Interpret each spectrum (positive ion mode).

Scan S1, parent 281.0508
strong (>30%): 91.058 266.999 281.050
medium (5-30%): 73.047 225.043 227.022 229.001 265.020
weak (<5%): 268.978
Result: Reads as siloxane background ion. Confidence 0.95. Elutes at 109 s.

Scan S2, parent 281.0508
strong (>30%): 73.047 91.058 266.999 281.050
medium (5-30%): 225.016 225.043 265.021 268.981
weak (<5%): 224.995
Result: Reads as siloxane background ion. Confidence 0.95. Elutes at 114 s.

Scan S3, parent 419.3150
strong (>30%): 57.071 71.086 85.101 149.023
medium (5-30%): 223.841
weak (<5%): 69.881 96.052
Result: Likely formula C26H42O4 ([M+H]+, ion C26H43O4+). Class: Benzene and substituted derivatives. Confidence 0.98. Elutes at 115 s.
Structure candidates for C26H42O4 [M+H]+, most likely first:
- Diisononyl phthalate, CC(C)CCCCCCOC(=O)c1ccccc1C(=O)OCCCCCCC(C)C (0.30)
- Bis(3,5,5-trimethylhexyl) phthalate, CC(CCOC(=O)c1ccccc1C(=O)OCCC(C)CC(C)(C)C)CC(C)(C)C (0.05)
- bis(2,4-dimethylheptyl) benzene-1,2-dicarboxylate, CCCC(C)CC(C)COC(=O)c1ccccc1C(=O)OCC(C)CC(C)CCC (0.03)
- not listed (0.62)
Peak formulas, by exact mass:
- 57.071 = C4H9+
- 71.086 = C5H11+
- 85.101 = C6H13+
- 149.023 = C8H5O3+

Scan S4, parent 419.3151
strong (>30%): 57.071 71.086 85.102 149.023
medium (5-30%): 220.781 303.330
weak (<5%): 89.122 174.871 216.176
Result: Likely formula C26H42O4 ([M+H]+, ion C26H43O4+). Class: Benzene and substituted derivatives. Confidence 0.97. Elutes at 110 s.
Structure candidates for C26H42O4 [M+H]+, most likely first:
- Diisononyl phthalate, CC(C)CCCCCCOC(=O)c1ccccc1C(=O)OCCCCCCC(C)C (0.30)
- Bis(3,5,5-trimethylhexyl) phthalate, CC(CCOC(=O)c1ccccc1C(=O)OCCC(C)CC(C)(C)C)CC(C)(C)C (0.05)
- bis(2,4-dimethylheptyl) benzene-1,2-dicarboxylate, CCCC(C)CC(C)COC(=O)c1ccccc1C(=O)OCC(C)CC(C)CCC (0.03)
- not listed (0.62)
Peak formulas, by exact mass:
- 57.071 = C4H9+
- 71.086 = C5H11+
- 85.102 = C6H13+
- 149.023 = C8H5O3+

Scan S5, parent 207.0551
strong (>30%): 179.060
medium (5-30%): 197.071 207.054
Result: The ion is C13H7N2O+. Confidence 0.94. Elutes at 114 s.
Structure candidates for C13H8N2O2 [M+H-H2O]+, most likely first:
- phenazine-1-carboxylic acid, O=C(O)c1cccc2nc3ccccc3nc12 (0.30)
- not listed (0.70)
Peak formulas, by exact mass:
- 179.060 = C12H7N2+ (loss of CO)
- 207.054 = C13H7N2O+ precursor

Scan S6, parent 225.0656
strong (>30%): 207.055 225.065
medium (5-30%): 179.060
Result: [M+H]+ of C13H8N2O2, probably phenazine-1-carboxylic acid, O=C(O)c1cccc2nc3ccccc3nc12. Class: Diazanaphthalenes. Confidence 0.90. Elutes at 112 s.
Structure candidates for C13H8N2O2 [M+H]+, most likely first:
- phenazine-1-carboxylic acid, O=C(O)c1cccc2nc3ccccc3nc12 (0.90)
- not listed (0.10)
Peak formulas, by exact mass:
- 179.060 = C12H7N2+ (loss of CH2O2)
- 207.055 = C13H7N2O+ (loss of H2O)
- 225.065 = C13H9N2O2+ precursor

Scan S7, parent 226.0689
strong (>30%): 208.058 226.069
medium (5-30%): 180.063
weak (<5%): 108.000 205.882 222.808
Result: The ion is C13H9N2O2+. What was isolated is the M+1 isotope of that ion. Elutes at 112 s.

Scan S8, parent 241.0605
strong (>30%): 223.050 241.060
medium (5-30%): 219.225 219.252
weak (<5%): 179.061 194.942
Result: Likely formula C13H8N2O3 ([M+H]+, ion C13H9N2O3+). Confidence 0.90. Elutes at 115 s.
Structure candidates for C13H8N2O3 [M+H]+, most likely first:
- 2-Hydroxyphenanzine-1-Carboxylic acid, O=C(O)c1c(O)ccc2nc3ccccc3nc12 (0.26)
- 6-hydroxyphenazine-1-carboxylic acid, O=C(O)c1cccc2nc3c(O)cccc3nc12 (0.10)
- 9-hydroxyphenazine-1-carboxylic acid, O=C(O)c1cccc2nc3cccc(O)c3nc12 (0.04)
- not listed (0.60)
Peak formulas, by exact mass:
- 179.061 = C12H7N2+ (loss of CH2O3)
- 223.050 = C13H7N2O2+ (loss of H2O)
- 241.060 = C13H9N2O3+ precursor

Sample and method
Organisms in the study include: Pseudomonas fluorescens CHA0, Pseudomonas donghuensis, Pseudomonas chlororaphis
Instrument: Q Exactive HF
Study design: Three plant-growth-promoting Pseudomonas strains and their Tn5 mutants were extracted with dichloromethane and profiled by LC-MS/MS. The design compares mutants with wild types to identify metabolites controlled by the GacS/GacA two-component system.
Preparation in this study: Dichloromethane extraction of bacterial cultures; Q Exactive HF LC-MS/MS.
Extract: dichloromethane
Data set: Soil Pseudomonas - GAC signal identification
